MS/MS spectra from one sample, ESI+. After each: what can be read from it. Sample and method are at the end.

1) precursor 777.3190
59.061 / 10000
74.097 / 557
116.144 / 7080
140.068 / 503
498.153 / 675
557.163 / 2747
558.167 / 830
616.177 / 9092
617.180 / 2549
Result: By mass alone: 116.144 C7H18N+, 74.097 C4H12N+, 59.061 C2H7N2+. It comes off at 107 s.

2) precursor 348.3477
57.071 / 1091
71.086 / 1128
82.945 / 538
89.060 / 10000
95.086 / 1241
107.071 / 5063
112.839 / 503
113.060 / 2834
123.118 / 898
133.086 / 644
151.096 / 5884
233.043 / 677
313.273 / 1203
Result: Tentatively 2-(2-hexadecoxyethoxy)ethanol, CCCCCCCCCCCCCCCCOCCOCCO or a related isomer (C20H42O3, [M+NH4]+). It comes off at 145 s.
Candidates for C20H42O3 [M+NH4]+, with the chance of each: 2-(2-hexadecoxyethoxy)ethanol, CCCCCCCCCCCCCCCCOCCOCCO (0.59) | none of these (0.41)

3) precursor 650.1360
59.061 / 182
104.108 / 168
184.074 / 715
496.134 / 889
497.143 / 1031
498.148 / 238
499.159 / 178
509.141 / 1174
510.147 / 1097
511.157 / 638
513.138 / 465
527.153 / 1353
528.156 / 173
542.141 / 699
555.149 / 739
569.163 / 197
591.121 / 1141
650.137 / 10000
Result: By mass alone: 104.108 C5H14NO+, 59.061 C2H7N2+. Ranked ion formulas (unconfirmed): C20H34N3O17P2+ (100% of fragment height). It comes off at 99 s.

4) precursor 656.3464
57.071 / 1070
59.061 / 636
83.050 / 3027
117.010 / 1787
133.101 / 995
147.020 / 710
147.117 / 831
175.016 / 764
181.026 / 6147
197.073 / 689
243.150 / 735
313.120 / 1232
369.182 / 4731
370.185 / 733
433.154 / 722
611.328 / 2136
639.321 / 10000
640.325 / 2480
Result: Neutral losses: NH3 to 639.321, CH3NO to 611.328. By mass alone: 147.117 C11H15+, 133.101 C10H13+, 83.050 C5H7O+, 59.061 C2H7N2+, 57.071 C4H9+. Ranked ion formulas (unconfirmed): C39H47FN3O5+ (97% of fragment height). It comes off at 89 s.

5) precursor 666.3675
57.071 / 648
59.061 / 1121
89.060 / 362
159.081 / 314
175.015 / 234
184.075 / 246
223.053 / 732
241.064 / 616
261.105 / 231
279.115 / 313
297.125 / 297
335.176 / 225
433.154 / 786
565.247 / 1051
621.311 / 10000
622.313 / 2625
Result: Neutral losses: C2H7N to 621.311. By mass alone: 59.061 C2H7N2+, 57.071 C4H9+. It comes off at 138 s.

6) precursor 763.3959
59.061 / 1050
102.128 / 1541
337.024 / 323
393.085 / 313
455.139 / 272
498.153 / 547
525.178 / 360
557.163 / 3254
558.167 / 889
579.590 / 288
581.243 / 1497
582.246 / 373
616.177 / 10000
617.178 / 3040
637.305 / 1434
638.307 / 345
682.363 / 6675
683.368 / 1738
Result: By mass alone: 102.128 C6H16N+, 59.061 C2H7N2+. It comes off at 106 s.

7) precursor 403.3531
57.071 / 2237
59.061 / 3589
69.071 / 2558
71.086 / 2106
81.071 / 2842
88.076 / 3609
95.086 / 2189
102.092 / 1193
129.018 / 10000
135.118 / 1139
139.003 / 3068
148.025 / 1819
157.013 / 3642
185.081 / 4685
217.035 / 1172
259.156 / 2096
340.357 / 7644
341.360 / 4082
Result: By mass alone: 88.076 C4H10NO+, 81.071 C6H9+, 69.071 C5H9+, 59.061 C2H7N2+, 57.071 C4H9+. It comes off at 122 s.

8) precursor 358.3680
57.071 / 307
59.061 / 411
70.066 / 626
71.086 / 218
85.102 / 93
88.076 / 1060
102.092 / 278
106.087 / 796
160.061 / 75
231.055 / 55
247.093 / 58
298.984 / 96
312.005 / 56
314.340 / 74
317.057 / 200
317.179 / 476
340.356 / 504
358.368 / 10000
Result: The ion is C22H48NO2+. This scan alone may not settle the call. It comes off at 127 s.
Candidates for C22H47NO2 [M+H]+, with the chance of each: Stearyldiethanolamine, CCCCCCCCCCCCCCCCCCN(CCO)CCO (0.13) | none of these (0.87)

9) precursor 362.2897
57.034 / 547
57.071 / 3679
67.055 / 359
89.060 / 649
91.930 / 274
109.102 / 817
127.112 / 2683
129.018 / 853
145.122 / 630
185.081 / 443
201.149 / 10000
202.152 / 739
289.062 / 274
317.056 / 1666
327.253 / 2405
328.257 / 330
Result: Neutral losses: H2O + NH3 to 327.253. Peaks explained: 327.253 C19H35O4+, 201.149 C11H21O3+, 129.018 C5H5O4+, 127.112 C8H15O+, 109.102 C8H13+, 57.071 C4H9+. Best ion formula, uncertain: C19H40NO5+. It comes off at 107 s.

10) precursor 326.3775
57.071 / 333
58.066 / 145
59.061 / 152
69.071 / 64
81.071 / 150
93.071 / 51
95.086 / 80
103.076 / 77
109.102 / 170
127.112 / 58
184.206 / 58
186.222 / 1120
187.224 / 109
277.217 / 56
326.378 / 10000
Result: Main product ions: 186.222 C12H28N+, 58.066 C3H8N+, 57.071 C4H9+. [M]+ of C22H48N; probably Didecyl-dimethylammonium, CCCCCCCCCC[N+](C)(C)CCCCCCCCCC or a near isomer. Class: Organonitrogen compounds. It comes off at 86 s.
Candidates for C22H48N [M]+, with the chance of each: Didecyl-dimethylammonium, CCCCCCCCCC[N+](C)(C)CCCCCCCCCC (0.90) | none of these (0.10)

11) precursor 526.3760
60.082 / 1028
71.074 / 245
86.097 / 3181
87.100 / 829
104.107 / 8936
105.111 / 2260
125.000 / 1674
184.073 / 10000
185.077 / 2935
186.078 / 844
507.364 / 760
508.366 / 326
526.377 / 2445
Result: Best ion formula, uncertain: C26H55NO7P+. Class: Glycerophospholipids. The selected precursor is its M+2 isotope peak. It comes off at 129 s.

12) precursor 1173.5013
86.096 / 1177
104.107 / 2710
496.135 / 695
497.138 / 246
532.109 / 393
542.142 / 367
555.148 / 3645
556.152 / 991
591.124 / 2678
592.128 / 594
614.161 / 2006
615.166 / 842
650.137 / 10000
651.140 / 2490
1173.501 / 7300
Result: By mass alone: 104.107 C5H14NO+, 86.096 C5H12N+. Often a marker: 104.107 (choline); isomers are possible. It comes off at 130 s.

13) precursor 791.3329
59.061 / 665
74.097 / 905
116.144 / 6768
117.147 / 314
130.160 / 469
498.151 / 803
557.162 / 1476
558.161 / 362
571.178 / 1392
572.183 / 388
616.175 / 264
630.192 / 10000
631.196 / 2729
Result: By mass alone: 116.144 C7H18N+, 74.097 C4H12N+, 59.061 C2H7N2+. It comes off at 115 s.

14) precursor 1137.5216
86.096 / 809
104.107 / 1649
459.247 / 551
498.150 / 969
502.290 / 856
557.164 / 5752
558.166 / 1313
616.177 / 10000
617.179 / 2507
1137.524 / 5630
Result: By mass alone: 104.107 C5H14NO+, 86.096 C5H12N+. Often a marker: 104.107 (choline); isomers are possible. It comes off at 102 s.

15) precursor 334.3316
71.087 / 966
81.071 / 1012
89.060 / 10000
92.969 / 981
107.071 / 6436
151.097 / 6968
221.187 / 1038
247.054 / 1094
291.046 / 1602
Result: Fragment formulas: 107.071 C4H11O3+, 81.071 C6H9+, 71.087 C5H11+. Tentatively 2-(2-pentadecoxyethoxy)ethanol, CCCCCCCCCCCCCCCOCCOCCO or a related isomer (C19H40O3, [M+NH4]+). It comes off at 124 s.
Candidates for C19H40O3 [M+NH4]+, with the chance of each: 2-(2-pentadecoxyethoxy)ethanol, CCCCCCCCCCCCCCCOCCOCCO (0.50) | none of these (0.50)

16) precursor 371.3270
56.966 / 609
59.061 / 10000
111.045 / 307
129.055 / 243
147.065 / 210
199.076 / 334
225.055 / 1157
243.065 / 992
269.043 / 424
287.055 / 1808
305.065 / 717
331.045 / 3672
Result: Best ion formula, uncertain: C21H43N2O3+. It comes off at 128 s.

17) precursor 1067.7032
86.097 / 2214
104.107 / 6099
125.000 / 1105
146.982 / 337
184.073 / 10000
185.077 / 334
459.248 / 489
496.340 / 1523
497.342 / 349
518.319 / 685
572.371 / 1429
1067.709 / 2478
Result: By mass alone: 104.107 C5H14NO+, 86.097 C5H12N+. Often a marker: 104.107 (choline); isomers are possible. It comes off at 94 s.

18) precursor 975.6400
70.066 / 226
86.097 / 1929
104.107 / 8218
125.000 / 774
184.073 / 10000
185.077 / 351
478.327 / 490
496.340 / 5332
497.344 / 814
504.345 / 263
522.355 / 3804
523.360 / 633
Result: By mass alone: 104.107 C5H14NO+, 86.097 C5H12N+. Often a marker: 104.107 (choline); isomers are possible. It comes off at 97 s.

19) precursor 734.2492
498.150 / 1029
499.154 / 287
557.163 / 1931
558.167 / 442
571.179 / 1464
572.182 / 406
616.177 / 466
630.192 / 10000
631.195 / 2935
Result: Ranked ion formulas (unconfirmed): C31H44NO19+ (97% of fragment height). It comes off at 113 s.

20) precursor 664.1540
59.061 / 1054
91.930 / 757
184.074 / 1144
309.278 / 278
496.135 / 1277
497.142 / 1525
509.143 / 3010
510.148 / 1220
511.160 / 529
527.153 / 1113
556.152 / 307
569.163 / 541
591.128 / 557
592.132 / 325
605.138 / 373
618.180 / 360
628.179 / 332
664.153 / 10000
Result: Neutral losses: HCl to 628.179. By mass alone: 59.061 C2H7N2+. It comes off at 117 s.

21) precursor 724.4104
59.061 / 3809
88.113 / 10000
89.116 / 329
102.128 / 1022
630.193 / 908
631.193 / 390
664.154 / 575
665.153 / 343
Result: By mass alone: 102.128 C6H16N+, 88.113 C5H14N+, 59.061 C2H7N2+. It comes off at 121 s.

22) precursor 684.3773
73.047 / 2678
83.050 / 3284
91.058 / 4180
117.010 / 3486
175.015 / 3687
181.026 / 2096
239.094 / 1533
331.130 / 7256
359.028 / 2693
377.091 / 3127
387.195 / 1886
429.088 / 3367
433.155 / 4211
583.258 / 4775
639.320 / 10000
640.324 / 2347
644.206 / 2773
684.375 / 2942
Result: Neutral losses: C2H7N to 639.320. It comes off at 136 s.

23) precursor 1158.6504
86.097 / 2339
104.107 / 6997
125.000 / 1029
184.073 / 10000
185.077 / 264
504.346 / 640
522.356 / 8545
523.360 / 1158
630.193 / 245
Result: By mass alone: 104.107 C5H14NO+, 86.097 C5H12N+. Often a marker: 104.107 (choline); isomers are possible. It comes off at 102 s.

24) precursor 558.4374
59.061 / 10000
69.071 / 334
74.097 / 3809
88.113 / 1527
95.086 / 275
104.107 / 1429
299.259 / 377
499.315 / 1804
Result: By mass alone: 104.107 C5H14NO+, 88.113 C5H14N+, 74.097 C4H12N+, 59.061 C2H7N2+. It comes off at 160 s.

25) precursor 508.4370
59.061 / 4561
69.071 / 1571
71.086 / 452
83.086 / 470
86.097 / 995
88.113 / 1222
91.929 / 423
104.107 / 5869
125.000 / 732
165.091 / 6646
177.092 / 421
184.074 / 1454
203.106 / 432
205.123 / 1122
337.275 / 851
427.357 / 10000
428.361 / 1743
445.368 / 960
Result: Fragments: 445.368 C29H49O3+, 427.357 C29H47O2+, 337.275 C21H37O3+, 205.123 C13H17O2+, 165.091 C10H13O2+, 69.071 C5H9+. Best ion formula, uncertain: C31H58NO4+. It comes off at 124 s.

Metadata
Sample origin: Homo sapiens
Material: plasma
Extract: chloroform/methanol (2:1)
Title: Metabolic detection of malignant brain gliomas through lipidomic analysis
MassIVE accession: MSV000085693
